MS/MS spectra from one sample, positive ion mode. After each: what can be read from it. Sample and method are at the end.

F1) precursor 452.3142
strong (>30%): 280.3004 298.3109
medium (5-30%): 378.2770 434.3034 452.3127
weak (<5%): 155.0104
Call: Tentatively the lipid LPE O-17:1 (C22H46NO6P, [M+H]+). Observed at 9.4 min.
Fragment ions: 452.3127: C22H47NO6P+ (precursor) | 434.3034: C22H45NO5P+ (H2O lost) | 378.2770: C19H41NO4P+ (C3H6O2 lost) | 298.3109: C19H40NO+ (C3H7O5P lost) | 280.3004: C19H38N+ (C3H9O6P lost)

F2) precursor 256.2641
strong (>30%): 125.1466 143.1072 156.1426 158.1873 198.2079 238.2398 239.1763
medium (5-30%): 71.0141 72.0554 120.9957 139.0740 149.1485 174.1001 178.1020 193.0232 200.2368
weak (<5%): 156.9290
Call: Tentative composition C16H34NO+. A better scan would help confirm this. Much of the strong signal is not assigned to this ion. Observed at 9.4 min.

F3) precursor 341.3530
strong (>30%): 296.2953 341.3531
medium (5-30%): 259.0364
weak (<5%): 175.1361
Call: Tentatively N-[3-(dimethylamino)propyl]hexadecanamide, CCCCCCCCCCCCCCCC(=O)NCCCN(C)C or a related isomer (C21H44N2O, [M+H]+). Likely class: Fatty Acyls. Observed at 9.1 min.
Fragment ions: 341.3531: C21H45N2O+ (precursor) | 296.2953: C19H38NO+ (C2H7N lost)
Possible structures for C21H44N2O [M+H]+ (probability): N-[3-(dimethylamino)propyl]hexadecanamide, CCCCCCCCCCCCCCCC(=O)NCCCN(C)C: 0.52 | not listed: 0.48

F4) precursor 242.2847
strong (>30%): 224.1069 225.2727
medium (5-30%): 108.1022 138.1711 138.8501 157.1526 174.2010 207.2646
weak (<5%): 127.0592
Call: Tentative composition C16H36N+. Much of the strong signal is not assigned to this ion. Observed at 9.2 min.

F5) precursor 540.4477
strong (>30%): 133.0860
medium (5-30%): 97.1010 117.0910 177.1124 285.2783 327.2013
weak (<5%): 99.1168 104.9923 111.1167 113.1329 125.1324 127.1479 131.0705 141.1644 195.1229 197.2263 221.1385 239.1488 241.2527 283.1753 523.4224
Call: Tentatively CCCCCCCCCCCCCCOCCOCCOCCOCCOCCOCCOCCO or a related isomer (C28H58O8, [M+NH4]+). Likely class: Organooxygen compounds. A better scan would help confirm this. Observed at 8.9 min.
Fragment ions: 327.2013: C14H31O8+ | 285.2783: C18H37O2+ | 283.1753: C12H27O7+ | 117.0910: C6H13O2+ | 97.1010: C7H13+
Possible structures for C28H58O8 [M+NH4]+ (probability): CCCCCCCCCCCCCCOCCOCCOCCOCCOCCOCCOCCO: 0.60 | not listed: 0.40

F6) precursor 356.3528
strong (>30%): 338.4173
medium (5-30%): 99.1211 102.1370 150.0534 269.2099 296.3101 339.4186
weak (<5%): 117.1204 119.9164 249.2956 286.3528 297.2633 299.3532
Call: Tentative composition C22H46NO2+. Much of the strong signal is not assigned to this ion. Observed at 8.7 min.

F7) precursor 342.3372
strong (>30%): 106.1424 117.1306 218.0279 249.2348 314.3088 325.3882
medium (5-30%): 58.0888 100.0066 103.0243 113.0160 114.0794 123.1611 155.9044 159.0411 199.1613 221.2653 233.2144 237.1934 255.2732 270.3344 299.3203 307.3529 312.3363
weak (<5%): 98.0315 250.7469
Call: Tentative composition C21H44NO2+. Much of the strong signal is not assigned to this ion. Observed at 8.8 min.

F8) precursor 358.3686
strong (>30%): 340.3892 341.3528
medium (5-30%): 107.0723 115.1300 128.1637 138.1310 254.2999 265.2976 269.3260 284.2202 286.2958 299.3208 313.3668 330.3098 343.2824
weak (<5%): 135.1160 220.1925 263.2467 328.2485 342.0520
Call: Tentative composition C22H48NO2+. Observed at 8.9 min.

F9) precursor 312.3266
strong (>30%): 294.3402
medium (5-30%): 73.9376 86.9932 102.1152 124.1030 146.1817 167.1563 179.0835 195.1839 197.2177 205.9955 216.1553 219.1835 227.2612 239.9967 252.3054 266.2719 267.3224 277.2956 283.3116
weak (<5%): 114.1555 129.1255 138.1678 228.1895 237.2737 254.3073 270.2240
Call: Tentative composition C20H42NO+. A better scan would help confirm this. Much of the strong signal is not assigned to this ion. Observed at 9.4 min.

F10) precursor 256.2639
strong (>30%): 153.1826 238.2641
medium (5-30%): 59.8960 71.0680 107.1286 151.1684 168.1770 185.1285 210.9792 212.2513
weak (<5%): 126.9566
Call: Tentative composition C16H34NO+. A better scan would help confirm this. Much of the strong signal is not assigned to this ion. Observed at 9.0 min.

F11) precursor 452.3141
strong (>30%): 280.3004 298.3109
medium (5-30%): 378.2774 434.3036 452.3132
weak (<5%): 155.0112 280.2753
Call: Tentatively the lipid LPE O-17:1 (C22H46NO6P, [M+H]+). Observed at 9.1 min.
Fragment ions: 452.3132: C22H47NO6P+ (precursor) | 434.3036: C22H45NO5P+ (H2O lost) | 378.2774: C19H41NO4P+ (C3H6O2 lost) | 298.3109: C19H40NO+ (C3H7O5P lost) | 280.3004: C19H38N+ (C3H9O6P lost)

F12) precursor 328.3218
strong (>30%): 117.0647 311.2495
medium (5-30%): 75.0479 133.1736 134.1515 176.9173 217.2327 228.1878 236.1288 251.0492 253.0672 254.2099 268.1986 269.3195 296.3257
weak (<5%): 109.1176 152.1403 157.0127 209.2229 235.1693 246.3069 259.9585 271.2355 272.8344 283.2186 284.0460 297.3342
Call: Tentative composition C20H42NO2+. Much of the strong signal is not assigned to this ion. Observed at 9.3 min.

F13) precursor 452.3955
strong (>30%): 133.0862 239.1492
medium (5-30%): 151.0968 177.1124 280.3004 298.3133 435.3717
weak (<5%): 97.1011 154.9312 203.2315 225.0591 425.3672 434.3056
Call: [M+NH4]+ of C24H50O6; probably CCCCCCCCCCCCCCOCCOCCOCCOCCOCCO or a near isomer. Likely class: Organooxygen compounds. Observed at 9.3 min.
Fragment ions: 239.1492: C10H23O6+ | 151.0968: C6H15O4+ | 97.1011: C7H13+
Possible structures for C24H50O6 [M+NH4]+ (probability): CCCCCCCCCCCCCCOCCOCCOCCOCCOCCO: 0.70 | not listed: 0.30

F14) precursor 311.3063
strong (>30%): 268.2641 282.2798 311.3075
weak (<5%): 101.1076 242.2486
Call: Ion C19H39N2O+, likely [M+H]+ of C19H38N2O; structure open. Observed at 8.8 min.
Fragment ions: 311.3075: C19H39N2O+ (precursor) | 282.2798: C18H36NO+ (CH3N lost) | 268.2641: C17H34NO+ (C2H5N lost) | 242.2486: C15H32NO+ (C4H7N lost) | 101.1076: C5H13N2+

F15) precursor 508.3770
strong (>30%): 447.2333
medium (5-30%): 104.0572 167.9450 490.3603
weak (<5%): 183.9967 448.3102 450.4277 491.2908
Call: Tentative composition C26H55NO6P+. Much of the strong signal is not assigned to this ion. Observed at 8.7 min.

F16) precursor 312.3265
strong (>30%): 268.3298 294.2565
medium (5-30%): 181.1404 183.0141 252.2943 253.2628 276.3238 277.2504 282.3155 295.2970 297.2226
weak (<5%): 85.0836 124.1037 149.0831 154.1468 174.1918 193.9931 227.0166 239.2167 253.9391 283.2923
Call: Tentative composition C20H42NO+. Much of the strong signal is not assigned to this ion. Observed at 8.9 min.

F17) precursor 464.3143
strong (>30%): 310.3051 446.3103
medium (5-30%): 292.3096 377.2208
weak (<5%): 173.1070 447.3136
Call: Ion formula C23H47NO6P+; adduct and structure open. A better scan would help confirm this. Observed at 8.9 min.

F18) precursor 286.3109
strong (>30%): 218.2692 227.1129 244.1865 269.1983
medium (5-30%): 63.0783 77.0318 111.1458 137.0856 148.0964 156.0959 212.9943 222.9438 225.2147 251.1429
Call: Tentative composition C18H40NO+. A better scan would help confirm this. Much of the strong signal is not assigned to this ion. Observed at 9.3 min.

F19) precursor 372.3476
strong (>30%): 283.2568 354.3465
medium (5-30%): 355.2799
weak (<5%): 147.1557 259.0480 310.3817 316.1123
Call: Tentative composition C22H46NO3+. Much of the strong signal is not assigned to this ion. Observed at 9.0 min.

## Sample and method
Organism: Homo sapiens
Mass spectrometer: LTQ Orbitrap Velos
This injection: treatment: viral protein orf9b plasmid; strain: HEK293T; time: 48 h; material: cells
Project: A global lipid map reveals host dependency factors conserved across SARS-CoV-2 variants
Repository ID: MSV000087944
